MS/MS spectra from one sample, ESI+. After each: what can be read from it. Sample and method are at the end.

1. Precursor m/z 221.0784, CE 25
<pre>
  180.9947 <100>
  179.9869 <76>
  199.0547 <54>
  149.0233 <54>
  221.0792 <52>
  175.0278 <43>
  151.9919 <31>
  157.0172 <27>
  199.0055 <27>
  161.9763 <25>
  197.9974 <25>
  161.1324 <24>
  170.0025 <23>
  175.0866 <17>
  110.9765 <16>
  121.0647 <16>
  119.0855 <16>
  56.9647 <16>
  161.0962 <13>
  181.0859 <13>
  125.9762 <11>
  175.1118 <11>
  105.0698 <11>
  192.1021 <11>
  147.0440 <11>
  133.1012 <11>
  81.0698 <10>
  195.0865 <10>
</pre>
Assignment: By mass alone: 149.0233 C8H5O3+, 121.0647 C8H9O+, 119.0855 C9H11+, 105.0698 C8H9+, 81.0698 C6H9+. Possible markers: 149.0233 (phthalate).

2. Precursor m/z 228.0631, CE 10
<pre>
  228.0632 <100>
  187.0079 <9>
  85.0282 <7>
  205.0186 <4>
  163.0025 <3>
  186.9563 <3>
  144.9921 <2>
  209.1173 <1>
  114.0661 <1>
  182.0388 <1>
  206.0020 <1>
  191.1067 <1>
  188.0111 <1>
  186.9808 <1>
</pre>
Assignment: By mass alone: 114.0661 C4H8N3O+, 85.0282 C4H5O2+.

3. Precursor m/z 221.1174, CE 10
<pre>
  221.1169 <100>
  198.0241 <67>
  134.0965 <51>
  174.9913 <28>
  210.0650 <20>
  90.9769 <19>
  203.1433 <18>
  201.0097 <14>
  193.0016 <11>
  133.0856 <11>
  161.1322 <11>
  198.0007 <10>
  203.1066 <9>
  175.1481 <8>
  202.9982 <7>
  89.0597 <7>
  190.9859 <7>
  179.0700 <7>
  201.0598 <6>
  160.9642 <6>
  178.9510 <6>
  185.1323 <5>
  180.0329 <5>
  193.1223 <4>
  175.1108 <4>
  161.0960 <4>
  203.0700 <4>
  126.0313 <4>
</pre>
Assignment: Ion formula probably C13H17O3+.

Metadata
Organism listed for the study: Homo sapiens
Data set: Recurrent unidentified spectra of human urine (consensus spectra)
